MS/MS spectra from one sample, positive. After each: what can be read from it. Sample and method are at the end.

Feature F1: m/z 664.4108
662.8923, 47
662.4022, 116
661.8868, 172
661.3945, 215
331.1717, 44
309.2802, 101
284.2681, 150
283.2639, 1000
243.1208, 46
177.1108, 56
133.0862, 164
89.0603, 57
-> Fragments with one fitting formula: 89.0603 C4H9O2+. Elutes at 454 s.

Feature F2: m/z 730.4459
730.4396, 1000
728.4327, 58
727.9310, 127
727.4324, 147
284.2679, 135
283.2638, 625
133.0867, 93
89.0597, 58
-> Fragments with one fitting formula: 89.0597 C4H9O2+. Elutes at 455 s.

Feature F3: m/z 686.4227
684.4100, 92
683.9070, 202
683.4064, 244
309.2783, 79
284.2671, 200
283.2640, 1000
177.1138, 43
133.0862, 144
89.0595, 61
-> Fragments with one fitting formula: 89.0595 C4H9O2+. Elutes at 456 s.

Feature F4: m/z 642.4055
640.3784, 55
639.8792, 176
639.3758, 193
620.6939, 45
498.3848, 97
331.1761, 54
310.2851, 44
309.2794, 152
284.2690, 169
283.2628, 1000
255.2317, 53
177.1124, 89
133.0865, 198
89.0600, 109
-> Fragments with one fitting formula: 89.0600 C4H9O2+. Elutes at 459 s.

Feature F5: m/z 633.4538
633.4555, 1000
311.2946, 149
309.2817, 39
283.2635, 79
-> Tentative composition C34H65O10+. A better scan would help confirm this. Elutes at 477 s.
Fragment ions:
- 633.4555 precursor
- 311.2946 C20H39O2+
- 283.2635 C18H35O2+
Possible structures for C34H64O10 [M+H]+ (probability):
- CCCCCCCCCCCCCCCCCC(=O)OCCOCCOCCOCCOCCOC(=O)CCCCC(=O)O (21%)
- something else (79%)

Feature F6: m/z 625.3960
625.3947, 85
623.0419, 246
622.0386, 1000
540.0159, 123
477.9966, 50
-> Tentative composition C34H57O10+. The call may need more than this one scan. Much of the strong signal is not assigned to this ion. Elutes at 519 s.

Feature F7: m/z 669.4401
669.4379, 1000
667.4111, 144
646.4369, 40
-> Tentative composition C40H61O8+. A better scan would help confirm this. Elutes at 558 s.

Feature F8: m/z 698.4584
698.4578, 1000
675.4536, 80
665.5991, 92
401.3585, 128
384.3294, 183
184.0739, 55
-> Reads as siloxane background ion. A better scan would help confirm this. Elutes at 569 s.

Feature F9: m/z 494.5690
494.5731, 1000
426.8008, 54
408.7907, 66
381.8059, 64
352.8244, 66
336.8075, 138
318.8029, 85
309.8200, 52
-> Reads as inorganic or metal-containing ion. Elutes at 594 s.

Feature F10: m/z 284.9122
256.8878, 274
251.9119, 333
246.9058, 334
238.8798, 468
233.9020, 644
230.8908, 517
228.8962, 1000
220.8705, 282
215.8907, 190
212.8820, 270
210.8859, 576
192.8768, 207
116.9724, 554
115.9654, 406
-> Reads as inorganic or metal-containing ion. Elutes at 626 s.

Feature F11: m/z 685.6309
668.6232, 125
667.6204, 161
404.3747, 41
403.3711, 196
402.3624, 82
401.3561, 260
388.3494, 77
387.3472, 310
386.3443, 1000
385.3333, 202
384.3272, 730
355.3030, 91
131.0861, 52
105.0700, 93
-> Tentative composition C44H81N2O3+. Elutes at 633 s.

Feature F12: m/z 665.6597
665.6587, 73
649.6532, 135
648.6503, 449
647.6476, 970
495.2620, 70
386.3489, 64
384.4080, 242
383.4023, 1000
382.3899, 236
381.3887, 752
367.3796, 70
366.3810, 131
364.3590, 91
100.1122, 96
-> Likely formula C42H84N2O3 ([M+H]+, ion C42H85N2O3+). Elutes at 646 s.

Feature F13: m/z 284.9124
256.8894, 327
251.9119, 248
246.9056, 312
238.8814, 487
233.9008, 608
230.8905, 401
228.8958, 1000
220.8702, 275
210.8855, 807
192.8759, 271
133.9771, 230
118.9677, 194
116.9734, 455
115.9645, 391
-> Reads as inorganic or metal-containing ion. Elutes at 664 s.

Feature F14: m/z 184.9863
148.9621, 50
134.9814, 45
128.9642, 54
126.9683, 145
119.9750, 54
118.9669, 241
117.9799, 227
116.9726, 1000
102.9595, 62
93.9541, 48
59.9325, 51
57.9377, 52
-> Reads as inorganic or metal-containing ion. Elutes at 675 s.

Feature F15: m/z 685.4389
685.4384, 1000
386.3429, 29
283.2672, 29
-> Ion formula C42H63NaO4P+; adduct and structure open. This ion alone may not settle the call. Elutes at 679 s.

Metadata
Sample origin: Leptospira
MS platform: maXis
Medium: medium with vitamin B12
Strain: Paris
Method: C18 LC-MS/MS positive mode, maXis
Study: Leptospira-media-test
